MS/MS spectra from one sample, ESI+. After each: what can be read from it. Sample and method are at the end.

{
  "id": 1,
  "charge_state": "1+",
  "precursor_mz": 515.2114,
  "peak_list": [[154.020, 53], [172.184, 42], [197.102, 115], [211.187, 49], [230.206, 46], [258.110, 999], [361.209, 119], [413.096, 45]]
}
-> Tentatively Glycero-3-phosphocholine, C[N+](C)(C)CCOP(=O)([O-])OCC(O)CO or a related isomer (C8H20NO6P, [2M+H]+). This ion alone may not settle the call. (p = 0.57). Retention 12.5 min.
Peak formulas, by exact mass: 361.209: C13H34N2O7P+; 413.096: C11H27O12P2+

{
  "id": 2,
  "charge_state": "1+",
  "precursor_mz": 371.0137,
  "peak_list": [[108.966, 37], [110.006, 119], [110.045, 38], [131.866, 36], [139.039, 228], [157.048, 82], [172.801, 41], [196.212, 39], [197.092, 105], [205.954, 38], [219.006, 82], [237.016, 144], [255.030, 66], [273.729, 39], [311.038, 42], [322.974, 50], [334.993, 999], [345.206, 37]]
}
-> Mass differences fit 2 H2O to 334.993. Formula candidates: C17H11N2O4S2+ (64% of fragment height); C10H13KN4O7P+ (67% of fragment height). Retention 15.7 min.

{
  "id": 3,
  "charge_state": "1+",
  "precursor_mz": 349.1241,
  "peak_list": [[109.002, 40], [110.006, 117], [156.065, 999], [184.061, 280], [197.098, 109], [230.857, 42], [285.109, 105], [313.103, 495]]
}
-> Mass differences fit 2 H2O to 313.103, CH2O2 + H2O to 285.109. By mass alone: 156.065 C7H10NO3+. Formula candidates: C14H25N2O4S2+ (94% of fragment height). Retention 15.9 min.

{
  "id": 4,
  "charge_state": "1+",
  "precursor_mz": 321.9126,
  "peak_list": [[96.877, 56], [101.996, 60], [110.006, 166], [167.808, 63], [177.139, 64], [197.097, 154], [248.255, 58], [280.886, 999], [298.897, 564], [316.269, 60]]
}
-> Reads as inorganic or metal-containing ion. (p = 0.80). Retention 16.6 min.

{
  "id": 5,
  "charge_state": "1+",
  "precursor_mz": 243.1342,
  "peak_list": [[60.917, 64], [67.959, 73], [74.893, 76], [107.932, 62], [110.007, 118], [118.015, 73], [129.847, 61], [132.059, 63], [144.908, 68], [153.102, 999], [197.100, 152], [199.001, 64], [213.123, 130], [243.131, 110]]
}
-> Mass differences fit CH2O to 213.123. By mass alone: 153.102 C8H13N2O+. Retention 22.9 min.

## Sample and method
Species: Schizosaccharomyces pombe
MS platform: LTQ Orbitrap Classic (Thermo Scientific)
Preparation in this study: Cell extracts analysed by HILIC (ZIC-pHILIC 150x2.1 mm, 5 um) on an LTQ Orbitrap with electrospray, positive mode, m/z 100-1000.
Material: cell extract
Study: MetaboLights MTBLS316 - GNPS Specific biomarkers for stochastic division patterns and starvation-induced quiescence under limited glucose levels in fission yeast
Repository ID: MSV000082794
